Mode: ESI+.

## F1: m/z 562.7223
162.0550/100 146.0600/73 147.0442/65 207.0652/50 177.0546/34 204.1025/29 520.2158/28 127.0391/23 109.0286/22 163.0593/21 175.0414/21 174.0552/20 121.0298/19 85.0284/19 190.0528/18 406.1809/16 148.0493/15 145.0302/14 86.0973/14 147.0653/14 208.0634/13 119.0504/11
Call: Fragments with one fitting formula: 86.0973 C5H12N+, 85.0284 C4H5O2+. No formula scored well. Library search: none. Observed at 166 s.

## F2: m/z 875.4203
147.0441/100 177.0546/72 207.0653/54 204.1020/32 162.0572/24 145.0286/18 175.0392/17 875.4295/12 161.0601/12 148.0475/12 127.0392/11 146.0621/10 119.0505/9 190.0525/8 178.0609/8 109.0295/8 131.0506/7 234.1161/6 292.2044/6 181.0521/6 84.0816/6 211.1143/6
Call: Fragments with one fitting formula: 109.0295 C6H5O2+, 84.0816 C5H10N+. No formula scored well. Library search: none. Observed at 176 s.

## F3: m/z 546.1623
177.0546/100(C10H9O3+) 145.0284/25(C9H5O2+) 147.0441/17(C9H7O2+) 146.0601/14(C9H8NO+) 207.0654/12(C11H11O4+) 86.0965/11(C5H12N+) 178.0606/10 162.0575/9 174.0573/8 109.0299/6 231.1415/6 85.0292/5(C4H5O2+) 175.0407/3 208.0626/3 127.0397/3 89.0603/3 217.1364/3 159.0932/3 81.0341/2 204.1044/2 97.0292/2 140.0698/2
Call: Ion formula probably C26H28NO12+. Observed at 176 s.

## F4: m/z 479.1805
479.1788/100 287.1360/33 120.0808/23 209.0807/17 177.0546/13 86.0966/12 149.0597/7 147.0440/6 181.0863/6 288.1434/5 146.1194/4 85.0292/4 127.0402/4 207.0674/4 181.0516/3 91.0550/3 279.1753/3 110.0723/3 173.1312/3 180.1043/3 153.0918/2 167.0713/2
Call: Fragments with one fitting formula: 120.0808 C8H10N+, 91.0550 C7H7+, 86.0966 C5H12N+, 85.0292 C4H5O2+. Often a marker: 120.0808 (phenylalanine immonium), 86.0966 (leucine or isoleucine immonium); isomers are possible. No formula scored well. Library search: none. Observed at 177 s.

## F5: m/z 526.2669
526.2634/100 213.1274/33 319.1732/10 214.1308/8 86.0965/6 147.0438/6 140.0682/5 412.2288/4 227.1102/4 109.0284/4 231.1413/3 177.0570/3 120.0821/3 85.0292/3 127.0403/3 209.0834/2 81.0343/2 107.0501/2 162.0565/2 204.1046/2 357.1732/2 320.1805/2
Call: Fragments with one fitting formula: 107.0501 C7H7O+, 86.0965 C5H12N+, 85.0292 C4H5O2+, 81.0343 C5H5O+. Often a marker: 86.0965 (leucine or isoleucine immonium); isomers are possible. No formula scored well. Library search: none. Observed at 179 s.

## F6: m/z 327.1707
120.0808/100(C8H10N+) 180.1019/42(C10H14NO2+) 121.0842/10 181.1053/6 327.1729/3(precursor) 103.0542/2
Call: [M+H]+ of C19H22N2O3; probably COC(=O)C(Cc1ccccc1)NC(=O)C(N)Cc1ccccc1 or a near isomer. Class: Carboxylic acids and derivatives. Observed at 180 s.
Candidates for C19H22N2O3 [M+H]+, with the chance of each: COC(=O)C(Cc1ccccc1)NC(=O)C(N)Cc1ccccc1, p=78% | not listed, p=22%

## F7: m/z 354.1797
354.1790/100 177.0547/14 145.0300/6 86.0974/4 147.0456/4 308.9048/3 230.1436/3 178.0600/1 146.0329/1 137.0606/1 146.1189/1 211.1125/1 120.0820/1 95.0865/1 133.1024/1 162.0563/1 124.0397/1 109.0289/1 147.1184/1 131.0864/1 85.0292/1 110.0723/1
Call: Ion formula probably C18H25N3NaO3+. Another ion of the same compound would help confirm this. Observed at 181 s.

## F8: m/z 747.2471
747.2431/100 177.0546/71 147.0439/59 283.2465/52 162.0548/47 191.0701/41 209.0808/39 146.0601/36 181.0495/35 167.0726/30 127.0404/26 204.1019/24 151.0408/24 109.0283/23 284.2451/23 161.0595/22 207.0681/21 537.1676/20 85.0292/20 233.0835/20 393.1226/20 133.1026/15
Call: Fragments with one fitting formula: 85.0292 C4H5O2+. No formula scored well. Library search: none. Observed at 181 s.

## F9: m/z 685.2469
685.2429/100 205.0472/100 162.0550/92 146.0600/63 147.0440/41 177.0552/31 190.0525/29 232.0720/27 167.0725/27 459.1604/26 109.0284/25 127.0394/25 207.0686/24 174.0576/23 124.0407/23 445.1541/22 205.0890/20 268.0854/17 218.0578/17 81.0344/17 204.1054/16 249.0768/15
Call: Fragments with one fitting formula: 81.0344 C5H5O+. No formula scored well. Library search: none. Observed at 182 s.

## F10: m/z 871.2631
177.0547/100(C10H9O3+) 145.0283/18(C9H5O2+) 162.0548/11 178.0580/10 147.0442/8(C9H7O2+) 207.0650/8(C11H11O4+) 146.0600/7 321.0961/5(C16H17O7+) 190.0497/5 339.1064/4 109.0285/4 174.0575/3 208.0641/3 117.0336/3 127.0395/3 81.0342/2 175.0413/2
Call: [M+H]+ of C42H46O20; a weak lead is COc1cc(C=CC(=O)OCC2OC(CO)(OC3OC(CO)C(O)C(O)C3O)C(OC(=O)C=Cc3ccc(O)c(OC)c3)C2OC(=O)C=Cc2ccc(O)c(OC)c2)ccc1O or something close to it. Class: Cinnamic acids and derivatives. Observed at 183 s.

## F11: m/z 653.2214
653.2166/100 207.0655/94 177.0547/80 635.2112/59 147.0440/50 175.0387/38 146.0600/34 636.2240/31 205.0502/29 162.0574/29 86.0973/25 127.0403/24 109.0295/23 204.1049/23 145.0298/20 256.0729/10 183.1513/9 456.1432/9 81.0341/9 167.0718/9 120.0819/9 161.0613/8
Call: Mass differences fit H2O to 635.2112. Fragments with one fitting formula: 120.0819 C8H10N+, 109.0295 C6H5O2+, 86.0973 C5H12N+, 81.0341 C5H5O+. Often a marker: 86.0973 (leucine or isoleucine immonium); isomers are possible. No formula scored well. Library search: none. Observed at 184 s.

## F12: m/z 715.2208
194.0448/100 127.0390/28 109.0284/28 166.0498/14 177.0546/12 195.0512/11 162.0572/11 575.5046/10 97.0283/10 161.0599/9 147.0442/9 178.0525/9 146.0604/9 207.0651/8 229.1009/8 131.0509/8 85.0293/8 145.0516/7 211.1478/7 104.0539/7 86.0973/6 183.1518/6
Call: Fragments with one fitting formula: 86.0973 C5H12N+, 85.0293 C4H5O2+. No formula scored well. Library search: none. Observed at 185 s.

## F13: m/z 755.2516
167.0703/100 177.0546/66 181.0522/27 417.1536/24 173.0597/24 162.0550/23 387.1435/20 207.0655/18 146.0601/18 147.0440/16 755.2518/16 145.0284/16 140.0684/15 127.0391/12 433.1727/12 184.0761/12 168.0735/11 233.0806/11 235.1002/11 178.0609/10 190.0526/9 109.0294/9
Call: Fragments with one fitting formula: 109.0294 C6H5O2+. No formula scored well. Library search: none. Observed at 189 s.

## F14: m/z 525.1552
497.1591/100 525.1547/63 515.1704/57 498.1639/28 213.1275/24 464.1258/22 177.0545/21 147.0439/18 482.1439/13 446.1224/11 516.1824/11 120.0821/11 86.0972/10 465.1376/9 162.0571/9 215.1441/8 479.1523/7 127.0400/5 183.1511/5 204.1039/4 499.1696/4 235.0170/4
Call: Mass differences fit CO to 497.1591. Fragments with one fitting formula: 86.0972 C5H12N+. No formula scored well. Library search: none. Observed at 192 s.

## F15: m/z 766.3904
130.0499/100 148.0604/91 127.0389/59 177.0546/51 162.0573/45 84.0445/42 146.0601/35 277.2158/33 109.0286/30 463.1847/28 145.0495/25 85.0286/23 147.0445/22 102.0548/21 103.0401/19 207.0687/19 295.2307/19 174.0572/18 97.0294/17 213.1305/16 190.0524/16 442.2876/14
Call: Mass differences fit C12H20O10 to 442.2876. Fragments with one fitting formula: 130.0499 C5H8NO3+, 102.0548 C4H8NO2+, 97.0294 C5H5O2+, 85.0286 C4H5O2+, 84.0445 C4H6NO+. Often a marker: 84.0445 (glutamate or glutamine fragment); isomers are possible. No formula scored well. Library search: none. Observed at 194 s.

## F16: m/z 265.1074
173.0598/100(C11H9O2+) 205.0859/77(C12H13O3+) 213.1275/52 217.0861/51(C13H13O3+) 145.0648/44(C10H9O+) 158.9966/43 177.0071/34 231.1379/29 98.9754/27 190.0625/26(C11H10O3+•) 87.0442/22(C4H7O2+) 203.0701/19(C12H11O3+) 174.0634/15 177.0546/15(C10H9O3+) 117.0698/15(C9H9+) 116.9859/14 206.0891/13 214.1312/9 134.9980/8 218.0899/8 219.0176/7 235.0981/7(C13H15O4+)
Call: C14H17O5+; most likely C14H16O5 as [M+H]+. No structure assigned. Observed at 195 s.

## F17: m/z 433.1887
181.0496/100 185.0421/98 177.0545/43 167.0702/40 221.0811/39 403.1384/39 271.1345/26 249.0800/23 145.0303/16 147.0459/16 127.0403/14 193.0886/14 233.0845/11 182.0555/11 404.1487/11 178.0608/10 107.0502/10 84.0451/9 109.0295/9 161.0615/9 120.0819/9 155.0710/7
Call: Mass differences fit C6H10O5 to 271.1345. Fragments with one fitting formula: 155.0710 C8H11O3+, 120.0819 C8H10N+, 109.0295 C6H5O2+, 107.0502 C7H7O+, 84.0451 C4H6NO+. No formula scored well. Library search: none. Observed at 197 s.

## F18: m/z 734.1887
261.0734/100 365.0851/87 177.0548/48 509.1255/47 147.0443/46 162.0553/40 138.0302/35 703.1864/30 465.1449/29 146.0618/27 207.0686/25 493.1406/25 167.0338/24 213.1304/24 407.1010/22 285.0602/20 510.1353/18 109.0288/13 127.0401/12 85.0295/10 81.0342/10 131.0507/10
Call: Fragments with one fitting formula: 109.0288 C6H5O2+, 85.0295 C4H5O2+, 81.0342 C5H5O+. No formula scored well. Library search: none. Observed at 199 s.

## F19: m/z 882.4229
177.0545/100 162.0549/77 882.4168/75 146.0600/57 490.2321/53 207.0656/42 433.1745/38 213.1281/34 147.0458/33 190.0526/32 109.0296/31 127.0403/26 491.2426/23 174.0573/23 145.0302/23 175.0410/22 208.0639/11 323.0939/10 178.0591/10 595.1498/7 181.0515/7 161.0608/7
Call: No formula scored well. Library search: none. Observed at 208 s.

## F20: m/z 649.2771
367.1177/100(C21H19O6+) 335.0908/80(C20H15O5+) 201.0545/71(C12H9O3+) 177.0547/37(C10H9O3+) 303.0642/28(C19H11O4+) 167.0703/28(C9H11O3+) 368.1210/26 213.0547/24(C13H9O3+) 231.0650/21(C13H11O4+) 355.1176/20(C20H19O6+) 336.0943/19 293.2106/19(C18H29O3+) 320.0674/16(C19H12O5+•) 385.1283/11(C21H21O7+) 202.0579/9 304.0696/9 145.0287/8(C9H5O2+) 473.2307/8 193.0641/8(C14H9O+) 307.0957/8(C19H15O4+) 265.1546/7(C14H21N2O3+) 151.1116/7(C10H15O+)
Call: C35H41N2O10+; most likely C35H40N2O10 as [M+H]+. No structure assigned. Observed at 210 s.
Candidates for C35H40N2O10 [M+H]+, with the chance of each: COc1cc(C=CC(=O)NCCCCNC(=O)C=Cc2cc(OC)c3c(c2)C(CO)C(c2cc(OC)c(O)c(OC)c2)O3)ccc1O (in silico), p=10% | not listed, p=90%

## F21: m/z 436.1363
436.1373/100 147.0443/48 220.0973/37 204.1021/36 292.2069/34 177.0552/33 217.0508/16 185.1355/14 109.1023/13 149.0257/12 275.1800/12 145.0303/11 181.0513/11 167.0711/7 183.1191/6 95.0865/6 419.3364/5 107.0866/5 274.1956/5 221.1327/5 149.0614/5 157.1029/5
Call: Fragments with one fitting formula: 109.1023 C8H13+, 107.0866 C8H11+, 95.0865 C7H11+. No formula scored well. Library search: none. Observed at 215 s.

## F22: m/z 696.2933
696.2896/100(precursor) 177.0573/8(C13H7N+•) 147.0460/5 207.0685/4(C14H9NO+•) 213.1295/3 145.0298/2 127.0402/2(C7H6NNa+•) 520.2500/2 146.0618/1 81.0345/1(C5H5O+) 209.0830/1(C14H11NO+•) 204.1038/1 162.0563/1 418.4407/1 178.0594/1 95.0866/1(C7H11+) 97.0297/1 148.0618/1 115.1015/1 366.3637/1 196.0149/1 159.9772/1
Call: C37H43N3NaO9+; most likely C37H43N3O9 as [M+Na]+. No structure assigned. A better scan would help confirm this. Observed at 217 s.
Candidates for C37H43N3O9 [M+Na]+, with the chance of each: N(1),N(5),N(10)-triferuloyl spermidine, COc1cc(C=CC(=O)NCCCCN(CCCNC(=O)C=Cc2ccc(O)c(OC)c2)C(=O)C=Cc2ccc(O)c(OC)c2)ccc1O, p=34% | not listed, p=66%

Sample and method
Species: Zea mays with Bacillus subtilis
Instrument: Q-Exactive
Preparation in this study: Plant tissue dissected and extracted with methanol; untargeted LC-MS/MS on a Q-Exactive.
Extract: methanol
Treatment: Bacillus subtilis inoculation
Material: corn plant tissue
Project: Corn-Bacillus Interaction V
